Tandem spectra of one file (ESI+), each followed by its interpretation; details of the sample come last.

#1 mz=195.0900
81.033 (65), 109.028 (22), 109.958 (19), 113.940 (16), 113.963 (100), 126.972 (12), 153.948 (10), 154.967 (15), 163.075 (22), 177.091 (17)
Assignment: Reads as calcium adduct ion (CaC7H18NONa+). (p = 0.54). RT 0.2 min.

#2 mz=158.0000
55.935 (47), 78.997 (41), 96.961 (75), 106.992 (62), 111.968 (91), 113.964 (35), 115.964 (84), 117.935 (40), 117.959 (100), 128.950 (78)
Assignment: Reads as inorganic or metal-containing ion. (p = 0.80). RT 0.2 min.

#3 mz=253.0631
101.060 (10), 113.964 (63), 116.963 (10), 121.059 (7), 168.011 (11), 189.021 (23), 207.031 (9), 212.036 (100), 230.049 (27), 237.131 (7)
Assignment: Ranked ion formulas (unconfirmed): C11H13N2O3S+ (score 0.42, explains 65%). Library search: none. RT 0.4 min.

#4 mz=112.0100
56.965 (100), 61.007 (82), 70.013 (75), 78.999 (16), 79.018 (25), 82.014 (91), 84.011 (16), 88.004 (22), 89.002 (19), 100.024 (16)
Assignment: Formula: undetermined. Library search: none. RT 0.9 min.

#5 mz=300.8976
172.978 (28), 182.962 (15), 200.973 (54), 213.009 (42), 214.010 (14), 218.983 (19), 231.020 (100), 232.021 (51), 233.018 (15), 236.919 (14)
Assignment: Reads as inorganic or metal-containing ion. (p = 0.80). RT 0.9 min.

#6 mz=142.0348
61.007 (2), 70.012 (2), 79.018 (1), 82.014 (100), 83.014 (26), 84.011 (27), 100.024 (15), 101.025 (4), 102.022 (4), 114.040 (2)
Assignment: Neutral losses: C2H2O to 100.024, C2H4O2 to 82.014. Formula: undetermined. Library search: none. RT 0.9 min.

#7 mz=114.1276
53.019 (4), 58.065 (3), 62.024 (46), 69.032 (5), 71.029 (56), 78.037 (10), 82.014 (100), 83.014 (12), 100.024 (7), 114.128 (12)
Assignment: Tentative composition C7H16N+. Much of the strong signal is not assigned to this ion. RT 1.0 min.

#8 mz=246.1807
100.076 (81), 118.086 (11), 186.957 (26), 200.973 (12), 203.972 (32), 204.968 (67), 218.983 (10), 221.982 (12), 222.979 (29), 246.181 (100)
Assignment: Low-mass fragments fit 118.086 C5H12NO2+. Formula: undetermined. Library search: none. RT 1.0 min.

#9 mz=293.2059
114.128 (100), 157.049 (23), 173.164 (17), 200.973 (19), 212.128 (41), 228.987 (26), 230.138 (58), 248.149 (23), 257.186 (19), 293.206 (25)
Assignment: Neutral losses: 2 H2O to 257.186, C2H7N to 248.149. Ranked ion formulas (unconfirmed): C13H29N2O5+ (score 0.63, explains 68%). If right, neutral C13H28N2O5, [M+H]+. If C13H29N2O5+: peaks explained: 257.186 C13H25N2O3+, 248.149 C11H22NO5+, 230.138 C11H20NO4+, 212.128 C11H18NO3+, 173.164 C9H21N2O+, 157.049 C7H9O4+, 114.128 C7H16N+. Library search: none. RT 1.0 min.

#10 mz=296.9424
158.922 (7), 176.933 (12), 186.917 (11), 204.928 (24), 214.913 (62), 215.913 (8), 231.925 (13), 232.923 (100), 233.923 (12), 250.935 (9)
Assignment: Reads as inorganic or metal-containing ion. (p = 0.80). RT 1.1 min.

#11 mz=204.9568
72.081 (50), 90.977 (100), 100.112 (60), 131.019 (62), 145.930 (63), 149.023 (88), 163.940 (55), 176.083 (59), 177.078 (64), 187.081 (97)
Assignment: Formula: undetermined. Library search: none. RT 1.1 min.

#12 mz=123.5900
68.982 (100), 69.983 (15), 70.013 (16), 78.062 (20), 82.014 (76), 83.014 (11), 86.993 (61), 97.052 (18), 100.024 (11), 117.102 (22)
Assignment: Formula: undetermined. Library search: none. RT 1.2 min.

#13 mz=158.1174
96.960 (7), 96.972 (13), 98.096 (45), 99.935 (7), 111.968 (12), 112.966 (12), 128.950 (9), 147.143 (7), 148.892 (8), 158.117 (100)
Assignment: Tentative composition C8H16NO2+. RT 1.2 min.

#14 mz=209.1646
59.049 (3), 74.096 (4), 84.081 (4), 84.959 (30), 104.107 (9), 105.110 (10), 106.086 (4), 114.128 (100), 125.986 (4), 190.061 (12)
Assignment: Tentative composition C12H21N2O+. (p = 0.64). RT 1.2 min.
Peak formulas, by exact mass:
- 84.081 C5H10N+ (C7H11NO lost)
- 104.107 C5H14NO+ (C7H7N lost)
- 114.128 C7H16N+ (C5H5NO lost)

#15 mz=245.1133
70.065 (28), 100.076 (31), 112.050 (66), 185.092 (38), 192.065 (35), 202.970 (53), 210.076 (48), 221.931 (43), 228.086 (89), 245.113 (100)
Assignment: Tentative composition C10H17N2O5+. (p = 0.58). RT 1.2 min.
Peak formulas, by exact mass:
- 70.065 C4H8N+ (C6H9NO5 lost)
- 100.076 C5H10NO+ (C5H7NO4 lost)
- 185.092 C8H13N2O3+ (C2H4O2 lost)
- 192.065 C10H10NO3+ (2 H2O + NH3 lost)
- 210.076 C10H12NO4+ (H2O + NH3 lost)
- 228.086 C10H14NO5+ (NH3 lost)
- 245.113 C10H17N2O5+ precursor

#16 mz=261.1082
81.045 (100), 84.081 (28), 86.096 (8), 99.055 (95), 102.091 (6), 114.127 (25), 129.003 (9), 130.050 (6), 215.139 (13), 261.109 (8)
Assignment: Tentative composition C10H17N2O6+. (p = 0.58). RT 1.2 min.
Peak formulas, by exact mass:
- 81.045 C4H5N2+ (C6H12O6 lost)
- 84.081 C5H10N+ (C5H7NO6 lost)
- 86.096 C5H12N+ (C5H5NO6 lost)
- 99.055 C4H7N2O+ (C6H10O5 lost)
- 102.091 C5H12NO+ (C5H5NO5 lost)
- 114.127 C7H16N+ (C3HNO6 lost)
- 130.050 C5H8NO3+ (C5H9NO3 lost)
- 261.109 C10H17N2O6+ precursor

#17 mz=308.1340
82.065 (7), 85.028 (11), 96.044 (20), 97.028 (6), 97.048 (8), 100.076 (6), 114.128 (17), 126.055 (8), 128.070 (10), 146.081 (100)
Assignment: C12H22NO8+; most likely C12H21NO8 as [M+H]+. No structure assigned. (p = 0.87). RT 1.2 min.
Peak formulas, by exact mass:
- 82.065 C5H8N+
- 85.028 C4H5O2+
- 96.044 C5H6NO+
- 97.028 C5H5O2+
- 100.076 C5H10NO+
- 114.128 C7H16N+ (C5H6O8 lost)
- 126.055 C6H8NO2+ (C6H14O6 lost)
- 128.070 C6H10NO2+ (C6H12O6 lost)
- 146.081 C6H12NO3+ (C6H10O5 lost)

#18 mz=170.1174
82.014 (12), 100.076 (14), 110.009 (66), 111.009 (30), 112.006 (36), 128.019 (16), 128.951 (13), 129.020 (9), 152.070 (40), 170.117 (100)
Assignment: Tentative composition C9H16NO2+. Much of the strong signal is not assigned to this ion. RT 1.2 min.

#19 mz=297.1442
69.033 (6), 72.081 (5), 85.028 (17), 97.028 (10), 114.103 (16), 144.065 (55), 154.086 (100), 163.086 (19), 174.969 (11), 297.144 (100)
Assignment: Low-mass fragments fit 144.065 C6H10NO3+, 85.028 C4H5O2+. Ranked ion formulas (unconfirmed): C14H21N2O5+ (score 0.40, explains 83%). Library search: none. RT 1.2 min.

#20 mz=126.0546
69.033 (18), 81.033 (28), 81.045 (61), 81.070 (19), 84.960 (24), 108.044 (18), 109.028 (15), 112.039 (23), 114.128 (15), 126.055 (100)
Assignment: Composition C6H8NO2+; not identified further. RT 1.2 min.

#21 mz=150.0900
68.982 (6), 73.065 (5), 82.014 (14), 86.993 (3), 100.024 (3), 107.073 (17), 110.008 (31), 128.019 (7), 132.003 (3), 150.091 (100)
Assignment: Formula: undetermined. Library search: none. RT 1.3 min.

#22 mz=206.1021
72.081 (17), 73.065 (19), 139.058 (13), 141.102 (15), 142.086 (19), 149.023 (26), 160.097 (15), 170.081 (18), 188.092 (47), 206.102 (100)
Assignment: C8H16NO5+; most likely C8H15NO5 as [M+H]+. No structure assigned. (p = 0.74). RT 1.3 min.
Peak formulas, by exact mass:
- 72.081 C4H10N+ (C4H6O5 lost)
- 73.065 C4H9O+ (C4H7NO4 lost)
- 142.086 C7H12NO2+ (CH2O2 + H2O lost)
- 160.097 C7H14NO3+ (CH2O2 lost)
- 170.081 C8H12NO3+ (2 H2O lost)
- 188.092 C8H14NO4+ (H2O lost)
- 206.102 C8H16NO5+ precursor

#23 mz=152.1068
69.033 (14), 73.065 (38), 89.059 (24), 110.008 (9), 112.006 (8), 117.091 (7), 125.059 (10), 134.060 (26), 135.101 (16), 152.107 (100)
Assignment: Tentative composition C9H14NO+. RT 1.3 min.

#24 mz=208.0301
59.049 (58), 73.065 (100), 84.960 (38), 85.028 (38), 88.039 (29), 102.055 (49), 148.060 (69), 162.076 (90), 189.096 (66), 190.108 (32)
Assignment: Formula: undetermined. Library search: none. RT 1.3 min.

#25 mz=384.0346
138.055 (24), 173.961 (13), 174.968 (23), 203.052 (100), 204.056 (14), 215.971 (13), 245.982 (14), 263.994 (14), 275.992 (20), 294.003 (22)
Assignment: Ranked ion formulas (unconfirmed): C15H14NO9S+ (score 0.23, explains 100%). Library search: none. RT 1.4 min.

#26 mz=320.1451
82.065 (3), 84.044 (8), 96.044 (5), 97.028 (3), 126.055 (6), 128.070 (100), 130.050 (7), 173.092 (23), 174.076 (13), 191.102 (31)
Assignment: Tentatively gamma-glutamyl-meso-diaminopimelic acid, NC(CCCC(NC(=O)CCC(N)C(=O)O)C(=O)O)C(=O)O (C12H21N3O7, [M+H]+). Likely class: Carboxylic acids and derivatives. (p = 0.65). RT 1.4 min.
Chance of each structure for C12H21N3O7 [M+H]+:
- 0.65 gamma-glutamyl-meso-diaminopimelic acid, NC(CCCC(NC(=O)CCC(N)C(=O)O)C(=O)O)C(=O)O
- 0.04 NC(CCCC(N)C(=O)OC(=O)C(N)CCC(=O)O)C(=O)O
- 0.31 other
Peak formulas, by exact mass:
- 84.044 C4H6NO+
- 96.044 C5H6NO+
- 126.055 C6H8NO2+ (C6H14N2O5 lost)
- 128.070 C6H10NO2+ (C6H12N2O5 lost)
- 130.050 C5H8NO3+ (C7H14N2O4 lost)
- 173.092 C7H13N2O3+ (C5H9NO4 lost)
- 174.076 C7H12NO4+ (C5H10N2O3 lost)
- 191.102 C7H15N2O4+ (C5H7NO3 lost)

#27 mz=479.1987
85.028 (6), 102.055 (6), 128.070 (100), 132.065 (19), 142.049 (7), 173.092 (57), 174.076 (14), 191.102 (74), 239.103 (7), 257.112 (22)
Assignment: Low-mass fragments fit 132.065 C5H10NO3+, 102.055 C4H8NO2+, 85.028 C4H5O2+. Ranked ion formulas (unconfirmed): C18H31N4O11+ (score 0.08, explains 94%). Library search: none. RT 1.4 min.

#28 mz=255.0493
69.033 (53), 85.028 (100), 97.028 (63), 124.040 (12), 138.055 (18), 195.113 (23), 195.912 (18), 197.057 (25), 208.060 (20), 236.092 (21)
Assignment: Tentative composition C11H11O7+. (p = 0.58). RT 1.4 min.
Peak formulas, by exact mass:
- 69.033 C4H5O+ (C7H6O6 lost)
- 85.028 C4H5O2+ (C7H6O5 lost)
- 97.028 C5H5O2+ (C6H6O5 lost)

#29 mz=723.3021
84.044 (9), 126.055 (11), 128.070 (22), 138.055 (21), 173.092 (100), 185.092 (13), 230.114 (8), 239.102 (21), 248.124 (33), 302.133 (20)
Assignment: Tentative composition C28H47N6O16+. (p = 0.60). RT 1.4 min.
Peak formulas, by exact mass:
- 84.044 C4H6NO+
- 126.055 C6H8NO2+
- 128.070 C6H10NO2+
- 138.055 C7H8NO2+
- 173.092 C7H13N2O3+
- 185.092 C8H13N2O3+
- 230.114 C9H16N3O4+
- 248.124 C9H18N3O5+
- 302.133 C12H20N3O6+

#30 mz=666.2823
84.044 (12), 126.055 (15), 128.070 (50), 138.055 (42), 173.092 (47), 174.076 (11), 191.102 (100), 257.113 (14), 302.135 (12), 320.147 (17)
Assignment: [M+H]+ of C26H43N5O15; a weak lead is CC(=O)NC1C(O)OC(CO)C(O)C1OC(C)C(=O)NC(C)C(=O)NC(CCC(=O)NC(CCCC(N)C(=O)O)C(=O)O)C(=O)O or something close to it. (p = 0.53). RT 1.5 min.
Chance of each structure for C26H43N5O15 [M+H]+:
- 0.53 CC(=O)NC1C(O)OC(CO)C(O)C1OC(C)C(=O)NC(C)C(=O)NC(CCC(=O)NC(CCCC(N)C(=O)O)C(=O)O)C(=O)O
- 0.10 CC(=O)NC(C=O)C(OC(C)C(=O)NC(C)C(=O)NC(CCC(=O)NC(CCCC(N)C(=O)O)C(=O)O)C(=O)O)C(O)C(O)CO
- 0.05 CC(=O)NC1C(O)OC(CO)C(OC(C)C(=O)NC(C)C(=O)NC(CCC(=O)NC(CCCC(N)C(=O)O)C(=O)O)C(=O)O)C1O
- 0.03 CC(=O)NC1C(O)OC(CO)C(O)C1OC(C)C(=O)NC(C)C(=O)NC(CCC(=O)O)C(=O)NC(CCCC(N)C(=O)O)C(=O)O
- 0.29 other
Peak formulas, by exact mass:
- 84.044 C4H6NO+
- 126.055 C6H8NO2+
- 128.070 C6H10NO2+
- 138.055 C7H8NO2+
- 173.092 C7H13N2O3+
- 191.102 C7H15N2O4+
- 257.113 C11H17N2O5+
- 302.135 C12H20N3O6+

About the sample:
Listed for the study as a whole: Bacteria, Fungi
Mass spectrometer: Q Exactive Plus
This injection: material: wood shavings extract; extract: 50% methanol soak; method: reverse phase LC-MS/MS, Q Exactive Plus
Project: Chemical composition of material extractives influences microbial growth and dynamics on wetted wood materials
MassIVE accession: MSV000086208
